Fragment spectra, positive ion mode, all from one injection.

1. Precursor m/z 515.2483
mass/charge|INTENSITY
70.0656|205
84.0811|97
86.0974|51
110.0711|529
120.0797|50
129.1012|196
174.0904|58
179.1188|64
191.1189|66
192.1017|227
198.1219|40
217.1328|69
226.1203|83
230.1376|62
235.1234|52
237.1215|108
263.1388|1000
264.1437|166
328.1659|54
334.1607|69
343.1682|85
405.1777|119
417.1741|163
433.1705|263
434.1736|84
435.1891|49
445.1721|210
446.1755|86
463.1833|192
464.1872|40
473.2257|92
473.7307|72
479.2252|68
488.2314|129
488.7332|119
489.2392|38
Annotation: Small ions: 110.0711 C5H8N3+, 84.0811 C5H10N+, 70.0656 C4H8N+. Possible markers: 110.0711 (histidine immonium), 70.0656 (proline immonium). Retention 221 s.

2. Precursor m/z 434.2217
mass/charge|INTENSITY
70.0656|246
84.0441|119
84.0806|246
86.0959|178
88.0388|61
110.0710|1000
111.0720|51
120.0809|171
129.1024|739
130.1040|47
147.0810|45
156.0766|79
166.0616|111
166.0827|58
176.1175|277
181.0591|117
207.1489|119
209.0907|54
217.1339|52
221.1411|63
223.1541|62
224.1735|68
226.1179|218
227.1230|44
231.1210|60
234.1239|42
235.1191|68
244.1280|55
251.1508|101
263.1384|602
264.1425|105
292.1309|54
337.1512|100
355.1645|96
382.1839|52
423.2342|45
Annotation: Ranked ion formulas (unconfirmed): C21H32N5O3S+, score 0.13. Small ions: 156.0766 C6H10N3O2+, 129.1024 C6H13N2O+, 120.0809 C8H10N+, 110.0710 C5H8N3+, 88.0388 C3H6NO2+, 86.0959 C5H12N+, 84.0806 C5H10N+, 84.0441 C4H6NO+, 70.0656 C4H8N+. Possible markers: 120.0809 (phenylalanine immonium), 110.0710 (histidine immonium), 86.0959 (leucine or isoleucine immonium). Retention 222 s.

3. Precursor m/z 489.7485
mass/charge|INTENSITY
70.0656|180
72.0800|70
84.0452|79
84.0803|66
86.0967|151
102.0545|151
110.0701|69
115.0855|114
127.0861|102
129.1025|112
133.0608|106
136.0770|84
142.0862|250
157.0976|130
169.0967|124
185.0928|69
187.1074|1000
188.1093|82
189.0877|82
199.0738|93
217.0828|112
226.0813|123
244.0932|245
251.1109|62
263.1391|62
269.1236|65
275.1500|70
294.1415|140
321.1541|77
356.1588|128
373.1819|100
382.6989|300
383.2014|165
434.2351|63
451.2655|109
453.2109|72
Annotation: Small ions: 169.0967 C8H13N2O2+, 157.0976 C7H13N2O2+, 142.0862 C7H12NO2+, 129.1025 C6H13N2O+, 102.0545 C4H8NO2+, 86.0967 C5H12N+, 84.0803 C5H10N+, 70.0656 C4H8N+. Possible markers: 86.0967 (leucine or isoleucine immonium), 70.0656 (proline immonium). Retention 223 s.

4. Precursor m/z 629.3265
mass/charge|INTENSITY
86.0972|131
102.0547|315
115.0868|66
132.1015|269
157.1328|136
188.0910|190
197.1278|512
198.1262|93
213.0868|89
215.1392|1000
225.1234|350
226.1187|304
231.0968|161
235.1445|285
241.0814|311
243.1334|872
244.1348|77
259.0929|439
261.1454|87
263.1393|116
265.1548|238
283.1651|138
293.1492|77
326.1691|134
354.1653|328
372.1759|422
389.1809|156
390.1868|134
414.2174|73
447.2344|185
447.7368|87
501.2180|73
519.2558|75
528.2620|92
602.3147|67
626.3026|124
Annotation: Small ions: 132.1015 C6H14NO2+, 115.0868 C5H11N2O+, 102.0547 C4H8NO2+. Retention 223 s.

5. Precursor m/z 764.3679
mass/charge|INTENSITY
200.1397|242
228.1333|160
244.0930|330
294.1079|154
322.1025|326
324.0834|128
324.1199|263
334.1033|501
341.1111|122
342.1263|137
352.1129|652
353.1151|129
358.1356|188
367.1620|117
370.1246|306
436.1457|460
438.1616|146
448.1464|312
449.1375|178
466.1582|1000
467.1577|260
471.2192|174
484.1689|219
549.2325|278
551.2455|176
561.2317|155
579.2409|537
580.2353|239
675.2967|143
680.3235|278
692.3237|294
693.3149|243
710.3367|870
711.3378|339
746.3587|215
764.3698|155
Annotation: Neutral losses: H2O to 746.3587, 3 H2O to 710.3367. Retention 224 s.

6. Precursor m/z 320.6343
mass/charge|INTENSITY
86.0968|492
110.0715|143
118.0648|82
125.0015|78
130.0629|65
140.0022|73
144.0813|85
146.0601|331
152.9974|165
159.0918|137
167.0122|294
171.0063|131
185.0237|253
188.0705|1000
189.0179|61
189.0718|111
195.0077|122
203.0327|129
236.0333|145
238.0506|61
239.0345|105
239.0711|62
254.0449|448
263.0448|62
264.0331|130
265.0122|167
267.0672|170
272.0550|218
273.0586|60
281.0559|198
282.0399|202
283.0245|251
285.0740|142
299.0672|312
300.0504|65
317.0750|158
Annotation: Small ions: 118.0648 C8H8N+, 110.0715 C5H8N3+, 86.0968 C5H12N+. Possible markers: 86.0968 (leucine or isoleucine immonium). Retention 224 s.

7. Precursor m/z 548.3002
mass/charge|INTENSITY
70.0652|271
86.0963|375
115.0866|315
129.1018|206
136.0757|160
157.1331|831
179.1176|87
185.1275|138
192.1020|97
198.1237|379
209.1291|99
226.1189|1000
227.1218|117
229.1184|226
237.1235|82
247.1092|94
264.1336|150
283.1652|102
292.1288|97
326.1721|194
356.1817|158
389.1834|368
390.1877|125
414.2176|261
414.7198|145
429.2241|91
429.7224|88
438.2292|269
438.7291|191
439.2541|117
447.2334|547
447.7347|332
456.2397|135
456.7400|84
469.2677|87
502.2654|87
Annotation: Small ions: 157.1331 C8H17N2O+, 136.0757 C8H10NO+, 129.1018 C6H13N2O+, 115.0866 C5H11N2O+, 86.0963 C5H12N+, 70.0652 C4H8N+. Possible markers: 136.0757 (tyrosine immonium), 86.0963 (leucine or isoleucine immonium), 70.0652 (proline immonium). Retention 225 s.

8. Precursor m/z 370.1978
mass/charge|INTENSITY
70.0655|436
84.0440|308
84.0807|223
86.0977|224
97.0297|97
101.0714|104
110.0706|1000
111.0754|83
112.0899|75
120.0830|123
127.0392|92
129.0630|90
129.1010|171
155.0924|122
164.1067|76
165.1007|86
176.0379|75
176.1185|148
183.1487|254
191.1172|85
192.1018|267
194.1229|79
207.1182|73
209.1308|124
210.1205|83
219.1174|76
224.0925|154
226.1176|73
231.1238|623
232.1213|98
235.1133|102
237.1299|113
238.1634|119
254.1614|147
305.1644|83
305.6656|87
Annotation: Small ions: 164.1067 C10H14NO+, 155.0924 C6H11N4O+, 127.0392 C6H7O3+, 110.0706 C5H8N3+, 101.0714 C4H9N2O+, 84.0807 C5H10N+, 84.0440 C4H6NO+, 70.0655 C4H8N+. Possible markers: 110.0706 (histidine immonium), 84.0807 (lysine or pipecolate immonium), 84.0440 (glutamate or glutamine fragment). Retention 228 s.

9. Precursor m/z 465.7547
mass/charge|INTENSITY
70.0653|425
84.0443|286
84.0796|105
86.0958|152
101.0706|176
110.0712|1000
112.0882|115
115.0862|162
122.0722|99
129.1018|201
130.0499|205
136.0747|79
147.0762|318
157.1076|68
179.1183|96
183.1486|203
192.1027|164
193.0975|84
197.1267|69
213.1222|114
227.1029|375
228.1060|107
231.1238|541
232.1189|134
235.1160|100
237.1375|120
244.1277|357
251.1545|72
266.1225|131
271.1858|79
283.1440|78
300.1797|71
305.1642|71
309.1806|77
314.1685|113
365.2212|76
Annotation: Small ions: 147.0762 C5H11N2O3+, 130.0499 C5H8NO3+, 115.0862 C5H11N2O+, 110.0712 C5H8N3+, 101.0706 C4H9N2O+, 86.0958 C5H12N+, 84.0443 C4H6NO+, 70.0653 C4H8N+. Possible markers: 110.0712 (histidine immonium), 86.0958 (leucine or isoleucine immonium), 84.0443 (glutamate or glutamine fragment). Retention 229 s.

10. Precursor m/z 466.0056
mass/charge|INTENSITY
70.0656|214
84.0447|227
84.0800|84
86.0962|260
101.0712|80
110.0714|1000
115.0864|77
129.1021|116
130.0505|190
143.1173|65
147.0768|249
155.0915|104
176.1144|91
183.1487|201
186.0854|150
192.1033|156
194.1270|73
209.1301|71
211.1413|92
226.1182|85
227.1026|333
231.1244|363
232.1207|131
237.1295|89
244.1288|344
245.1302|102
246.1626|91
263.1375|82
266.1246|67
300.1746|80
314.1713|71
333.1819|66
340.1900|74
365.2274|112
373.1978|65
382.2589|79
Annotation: Small ions: 147.0768 C5H11N2O3+, 129.1021 C6H13N2O+, 115.0864 C5H11N2O+, 110.0714 C5H8N3+, 101.0712 C4H9N2O+, 86.0962 C5H12N+, 84.0447 C4H6NO+, 70.0656 C4H8N+. Possible markers: 110.0714 (histidine immonium), 86.0962 (leucine or isoleucine immonium), 84.0447 (glutamate or glutamine fragment). Retention 231 s.

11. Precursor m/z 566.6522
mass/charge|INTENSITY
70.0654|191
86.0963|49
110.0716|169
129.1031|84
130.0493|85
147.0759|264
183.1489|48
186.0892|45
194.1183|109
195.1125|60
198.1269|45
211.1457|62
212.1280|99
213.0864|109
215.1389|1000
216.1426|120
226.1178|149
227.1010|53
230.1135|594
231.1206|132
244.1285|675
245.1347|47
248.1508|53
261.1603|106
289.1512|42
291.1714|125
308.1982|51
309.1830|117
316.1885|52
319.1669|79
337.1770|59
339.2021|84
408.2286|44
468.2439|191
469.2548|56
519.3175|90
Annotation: Small ions: 147.0759 C5H11N2O3+, 130.0493 C5H8NO3+, 110.0716 C5H8N3+, 70.0654 C4H8N+. Possible markers: 110.0716 (histidine immonium), 70.0654 (proline immonium). Retention 239 s.

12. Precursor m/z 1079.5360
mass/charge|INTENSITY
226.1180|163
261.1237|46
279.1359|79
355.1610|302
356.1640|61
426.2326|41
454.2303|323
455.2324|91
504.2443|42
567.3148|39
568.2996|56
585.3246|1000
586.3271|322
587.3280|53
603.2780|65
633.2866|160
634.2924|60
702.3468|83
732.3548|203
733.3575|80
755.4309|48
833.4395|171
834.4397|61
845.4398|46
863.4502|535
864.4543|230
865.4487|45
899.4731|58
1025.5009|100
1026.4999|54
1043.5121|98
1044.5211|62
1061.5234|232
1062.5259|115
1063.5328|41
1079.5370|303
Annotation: Neutral losses: H2O to 1061.5234, 3 H2O to 1025.5009. Retention 242 s.

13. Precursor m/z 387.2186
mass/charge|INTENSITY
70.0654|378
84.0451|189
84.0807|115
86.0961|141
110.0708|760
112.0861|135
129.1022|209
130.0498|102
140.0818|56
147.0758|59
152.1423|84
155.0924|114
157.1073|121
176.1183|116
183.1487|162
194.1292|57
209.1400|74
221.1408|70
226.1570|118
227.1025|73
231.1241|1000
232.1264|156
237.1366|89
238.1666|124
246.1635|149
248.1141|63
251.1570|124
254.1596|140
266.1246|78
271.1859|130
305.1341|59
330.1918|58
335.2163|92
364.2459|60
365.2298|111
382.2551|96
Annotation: Small ions: 155.0924 C6H11N4O+, 147.0758 C5H11N2O3+, 140.0818 C6H10N3O+, 130.0498 C5H8NO3+, 129.1022 C6H13N2O+, 110.0708 C5H8N3+, 86.0961 C5H12N+, 84.0807 C5H10N+, 70.0654 C4H8N+. Possible markers: 110.0708 (histidine immonium), 70.0654 (proline immonium). Retention 250 s.

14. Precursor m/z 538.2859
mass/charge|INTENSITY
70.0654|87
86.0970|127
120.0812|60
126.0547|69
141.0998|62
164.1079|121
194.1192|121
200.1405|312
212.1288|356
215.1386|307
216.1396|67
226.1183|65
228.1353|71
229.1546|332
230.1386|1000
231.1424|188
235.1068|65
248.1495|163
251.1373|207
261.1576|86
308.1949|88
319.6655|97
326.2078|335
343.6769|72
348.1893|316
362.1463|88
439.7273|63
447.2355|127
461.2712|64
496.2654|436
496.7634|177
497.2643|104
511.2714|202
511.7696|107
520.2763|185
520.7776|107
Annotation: Neutral losses: H2O to 520.2763. Small ions: 126.0547 C6H8NO2+, 120.0812 C8H10N+, 86.0970 C5H12N+, 70.0654 C4H8N+. Retention 251 s.

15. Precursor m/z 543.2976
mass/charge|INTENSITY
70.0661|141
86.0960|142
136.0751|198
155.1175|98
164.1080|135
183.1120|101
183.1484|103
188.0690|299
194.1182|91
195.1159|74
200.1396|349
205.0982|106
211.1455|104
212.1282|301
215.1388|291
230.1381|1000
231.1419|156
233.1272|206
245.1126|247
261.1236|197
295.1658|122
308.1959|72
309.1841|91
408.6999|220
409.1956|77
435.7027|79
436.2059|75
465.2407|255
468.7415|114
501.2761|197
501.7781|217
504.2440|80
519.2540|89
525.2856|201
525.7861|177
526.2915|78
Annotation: Neutral losses: H2O to 525.2856. Small ions: 155.1175 C8H15N2O+, 86.0960 C5H12N+. Retention 251 s.

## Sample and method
Source given for the study: food metagenome
Instrument: maXis
Preparation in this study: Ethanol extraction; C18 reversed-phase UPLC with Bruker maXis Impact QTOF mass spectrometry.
Method: C18 RP-UPLC, Bruker maXis Impact QTOF
Material: food
Extract: ethanol
Data set: ONR - Human Diet - QTOF
Tags: food
MassIVE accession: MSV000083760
